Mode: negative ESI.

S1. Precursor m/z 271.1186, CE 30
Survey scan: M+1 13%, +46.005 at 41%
(59.0139, 30) = C2H3O2-|(87.0092, 56) = C3H3O3-|(96.9518, 27)|(110.9004, 24)|(271.1187, 100) = C13H19O6- (precursor)
Ion formula probably C13H19O6-. It comes off at 0.2 min.

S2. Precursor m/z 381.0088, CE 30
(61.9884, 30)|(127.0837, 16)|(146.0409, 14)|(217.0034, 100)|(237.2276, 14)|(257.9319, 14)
Tentative formulas, best first: C16H8ClF2N2O5- 0.24. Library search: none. The spectrum may be mixed. It comes off at 0.4 min.

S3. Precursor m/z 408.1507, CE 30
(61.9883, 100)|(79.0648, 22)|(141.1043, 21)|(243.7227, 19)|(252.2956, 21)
Tentative formulas, best first: C16H26NO11- 0.15. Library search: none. It comes off at 0.5 min.

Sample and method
Sample origin: Caenorhabditis elegans
Acquired on: Thermo Orbitrap ID-X Tribrid
Sample metadata: genotype: wild type; material: whole worms (day 1 adults); time: day 1 adult; medium: NGM plates with OP50, 51 mM NaCl; method: negative mode lipidomics, C18; sample source: C.Elegans tissue
Title: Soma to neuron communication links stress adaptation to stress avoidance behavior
